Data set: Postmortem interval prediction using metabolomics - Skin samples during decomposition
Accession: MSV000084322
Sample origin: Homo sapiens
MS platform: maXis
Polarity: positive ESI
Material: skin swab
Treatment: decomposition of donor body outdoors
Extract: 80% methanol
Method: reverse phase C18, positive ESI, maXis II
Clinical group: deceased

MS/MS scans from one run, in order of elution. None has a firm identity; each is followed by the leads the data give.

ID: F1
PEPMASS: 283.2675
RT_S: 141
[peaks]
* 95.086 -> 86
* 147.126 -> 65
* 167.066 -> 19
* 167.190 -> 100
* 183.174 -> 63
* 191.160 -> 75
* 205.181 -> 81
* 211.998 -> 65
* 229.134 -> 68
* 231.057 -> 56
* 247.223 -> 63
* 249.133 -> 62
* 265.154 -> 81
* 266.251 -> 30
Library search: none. Formula: undetermined.

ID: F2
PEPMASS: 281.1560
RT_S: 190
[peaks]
* 107.051 -> 100 C7H7O+ (loss of C12H14O)
* 113.068 -> 4
* 133.046 -> 10
* 133.063 -> 45 C9H9O+ (loss of C10H12O)
* 147.081 -> 36 C10H11O+ (loss of C9H10O)
* 159.079 -> 7 C11H11O+ (loss of C8H10O)
* 161.098 -> 13 C11H13O+ (loss of C8H8O)
* 163.001 -> 5
* 173.100 -> 12
* 175.112 -> 5 C12H15O+ (loss of C7H6O)
* 187.061 -> 4
* 187.114 -> 48 C13H15O+ (loss of C6H6O)
* 205.121 -> 5 C13H17O2+ (loss of C6H4)
* 229.059 -> 4
* 265.263 -> 5
* 281.154 -> 79 C19H21O2+ precursor
Tentative composition C19H21O2+.

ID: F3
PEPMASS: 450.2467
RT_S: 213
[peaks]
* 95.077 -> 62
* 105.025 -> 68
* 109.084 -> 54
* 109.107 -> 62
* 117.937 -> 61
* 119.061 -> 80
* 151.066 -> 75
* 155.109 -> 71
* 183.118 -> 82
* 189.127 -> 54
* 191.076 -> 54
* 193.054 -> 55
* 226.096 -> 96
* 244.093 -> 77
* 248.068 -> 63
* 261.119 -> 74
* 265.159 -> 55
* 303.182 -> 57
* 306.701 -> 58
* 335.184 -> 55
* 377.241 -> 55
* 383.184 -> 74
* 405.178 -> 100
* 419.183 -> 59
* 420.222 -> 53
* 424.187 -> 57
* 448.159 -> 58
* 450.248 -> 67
Tentative composition C24H36NO7+. Another ion of the same compound would help confirm this. Some main peaks are unassigned, so the spectrum may be mixed.

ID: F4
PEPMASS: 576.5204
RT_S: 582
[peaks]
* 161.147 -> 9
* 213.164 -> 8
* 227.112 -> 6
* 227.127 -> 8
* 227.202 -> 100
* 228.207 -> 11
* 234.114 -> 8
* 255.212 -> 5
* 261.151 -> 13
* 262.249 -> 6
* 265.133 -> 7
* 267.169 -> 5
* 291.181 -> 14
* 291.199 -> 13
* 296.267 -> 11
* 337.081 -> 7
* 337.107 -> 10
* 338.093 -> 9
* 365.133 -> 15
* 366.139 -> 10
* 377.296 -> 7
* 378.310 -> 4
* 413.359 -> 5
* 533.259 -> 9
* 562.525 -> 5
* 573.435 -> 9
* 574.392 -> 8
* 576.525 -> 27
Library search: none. Ranked ion formulas (unconfirmed): C33H70NO6+, score 0.32.
